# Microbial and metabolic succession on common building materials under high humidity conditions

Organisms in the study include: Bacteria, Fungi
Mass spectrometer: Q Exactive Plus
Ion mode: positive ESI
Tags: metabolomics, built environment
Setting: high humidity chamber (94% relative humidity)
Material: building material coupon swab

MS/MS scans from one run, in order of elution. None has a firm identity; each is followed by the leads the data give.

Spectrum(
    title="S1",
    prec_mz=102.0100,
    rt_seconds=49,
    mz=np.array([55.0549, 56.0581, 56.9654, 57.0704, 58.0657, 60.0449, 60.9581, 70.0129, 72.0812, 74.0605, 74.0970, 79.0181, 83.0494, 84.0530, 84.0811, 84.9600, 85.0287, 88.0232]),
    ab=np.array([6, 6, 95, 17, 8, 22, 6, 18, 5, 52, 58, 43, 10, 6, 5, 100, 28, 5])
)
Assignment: Unknown.

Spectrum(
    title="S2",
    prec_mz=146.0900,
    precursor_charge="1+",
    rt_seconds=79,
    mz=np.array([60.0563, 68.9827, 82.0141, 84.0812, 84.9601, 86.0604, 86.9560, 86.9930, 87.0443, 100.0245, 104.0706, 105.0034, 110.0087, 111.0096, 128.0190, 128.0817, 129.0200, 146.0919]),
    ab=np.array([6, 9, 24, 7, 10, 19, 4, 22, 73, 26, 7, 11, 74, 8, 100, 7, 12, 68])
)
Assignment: Unassigned.

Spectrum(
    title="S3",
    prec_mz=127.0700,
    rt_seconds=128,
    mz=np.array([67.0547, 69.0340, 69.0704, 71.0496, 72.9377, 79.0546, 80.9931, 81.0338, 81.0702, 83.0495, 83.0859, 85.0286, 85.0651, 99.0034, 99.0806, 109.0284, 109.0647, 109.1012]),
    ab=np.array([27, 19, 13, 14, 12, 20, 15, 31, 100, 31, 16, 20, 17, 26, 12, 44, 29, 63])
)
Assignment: Unknown.

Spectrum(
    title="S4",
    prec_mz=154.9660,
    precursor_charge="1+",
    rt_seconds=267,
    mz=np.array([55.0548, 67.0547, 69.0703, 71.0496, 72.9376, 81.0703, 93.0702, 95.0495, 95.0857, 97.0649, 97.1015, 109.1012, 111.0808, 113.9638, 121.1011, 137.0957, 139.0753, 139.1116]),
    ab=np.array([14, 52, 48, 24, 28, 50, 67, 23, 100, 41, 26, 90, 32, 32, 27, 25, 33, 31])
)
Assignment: Reads as iron adduct ion (FeC4H5NO2+). A better scan would help confirm this. (p = 0.89)

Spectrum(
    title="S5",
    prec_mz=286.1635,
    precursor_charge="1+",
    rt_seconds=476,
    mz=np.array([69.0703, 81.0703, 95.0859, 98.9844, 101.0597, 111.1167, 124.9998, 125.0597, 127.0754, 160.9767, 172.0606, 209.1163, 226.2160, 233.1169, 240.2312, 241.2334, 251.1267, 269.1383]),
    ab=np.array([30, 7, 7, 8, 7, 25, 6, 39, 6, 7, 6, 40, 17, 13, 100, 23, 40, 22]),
    assignment=["C5H9+", "C6H9+", "C7H11+", "", "C5H9O2+", "C8H15+", "", "C7H9O2+", "C7H11O2+", "", "C7H10NO4+", "C12H17O3+ loss of C2H7NO2", "", "C14H17O3+ loss of 2 H2O + NH3", "", "", "C14H19O4+ loss of H2O + NH3", "C14H21O5+ loss of NH3"]
)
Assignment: C14H24NO5+; most likely C14H20O5 as [M+NH4]+. No structure assigned. (p = 0.95)

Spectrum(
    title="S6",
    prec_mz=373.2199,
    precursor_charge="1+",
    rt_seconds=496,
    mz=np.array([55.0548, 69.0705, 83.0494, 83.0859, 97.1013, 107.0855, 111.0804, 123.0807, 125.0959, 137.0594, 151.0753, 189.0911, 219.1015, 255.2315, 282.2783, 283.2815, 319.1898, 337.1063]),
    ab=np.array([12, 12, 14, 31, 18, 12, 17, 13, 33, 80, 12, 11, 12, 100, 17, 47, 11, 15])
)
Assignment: Losses from the precursor: 3 H2O to 319.1898. Low-mass fragments fit 123.0807 C8H11O+, 107.0855 C8H11+, 97.1013 C7H13+, 83.0859 C6H11+, 83.0494 C5H7O+, 69.0705 C5H9+, 55.0548 C4H7+.

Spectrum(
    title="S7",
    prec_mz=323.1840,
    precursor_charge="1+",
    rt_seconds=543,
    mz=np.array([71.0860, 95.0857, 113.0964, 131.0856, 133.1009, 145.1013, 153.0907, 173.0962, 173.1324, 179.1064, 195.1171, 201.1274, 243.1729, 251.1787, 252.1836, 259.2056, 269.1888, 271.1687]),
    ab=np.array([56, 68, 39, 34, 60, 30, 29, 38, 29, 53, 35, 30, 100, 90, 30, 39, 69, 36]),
    assignment=["C5H11+", "C7H11+", "C7H13O+", "C10H11+", "C10H13+", "C11H13+", "C9H13O2+", "C12H13O+", "C13H17+", "C11H15O2+", "C15H15+", "C14H17O+", "C17H23O+ loss of CH4O4", "", "", "", "", ""]
)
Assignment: Tentative composition C18H27O5+. The call may need more than this one scan. (p = 0.65)

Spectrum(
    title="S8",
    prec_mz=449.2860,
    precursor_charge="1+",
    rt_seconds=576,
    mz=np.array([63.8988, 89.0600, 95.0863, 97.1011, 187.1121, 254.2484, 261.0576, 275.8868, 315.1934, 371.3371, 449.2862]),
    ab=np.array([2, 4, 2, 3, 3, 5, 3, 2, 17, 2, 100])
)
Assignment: Low-mass fragments fit 97.1011 C7H13+, 95.0863 C7H11+, 89.0600 C4H9O2+. Often a marker: 89.0600 (polyethylene glycol unit); isomers are possible.

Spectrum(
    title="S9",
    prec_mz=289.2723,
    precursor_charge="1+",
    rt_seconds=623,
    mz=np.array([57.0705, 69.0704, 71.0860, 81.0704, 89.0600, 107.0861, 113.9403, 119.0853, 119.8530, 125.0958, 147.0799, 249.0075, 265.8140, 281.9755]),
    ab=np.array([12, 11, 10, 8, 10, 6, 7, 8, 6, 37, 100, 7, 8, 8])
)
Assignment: Tentative composition C17H37O3+. The call may need more than this one scan.

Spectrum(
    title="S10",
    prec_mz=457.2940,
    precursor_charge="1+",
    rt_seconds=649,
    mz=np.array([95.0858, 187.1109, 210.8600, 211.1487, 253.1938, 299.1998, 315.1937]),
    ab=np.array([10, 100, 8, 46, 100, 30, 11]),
    assignment=["C7H11+", "C13H15O+", "", "C16H19+", "C19H25+", "C20H27O2+", "C20H27O3+"]
)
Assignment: Tentative composition C28H41O5+. (p = 0.58)

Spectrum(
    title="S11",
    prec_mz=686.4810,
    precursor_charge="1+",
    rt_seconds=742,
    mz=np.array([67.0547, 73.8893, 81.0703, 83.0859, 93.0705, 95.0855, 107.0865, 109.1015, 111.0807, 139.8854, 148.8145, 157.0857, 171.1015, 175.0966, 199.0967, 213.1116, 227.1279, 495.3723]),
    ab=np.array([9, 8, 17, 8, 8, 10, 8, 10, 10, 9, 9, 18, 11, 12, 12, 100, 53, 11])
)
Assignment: Tentative formulas, best first: C37H68NO10+ 0.51. Under C37H68NO10+: assigned ions: 227.1279 C12H19O4+, 213.1116 C11H17O4+, 199.0967 C10H15O4+, 175.0966 C8H15O4+, 171.1015 C9H15O3+, 157.0857 C8H13O3+, 111.0807 C7H11O+, 109.1015 C8H13+, 95.0855 C7H11+, 93.0705 C7H9+, 83.0859 C6H11+, 81.0703 C6H9+, 67.0547 C5H7+.
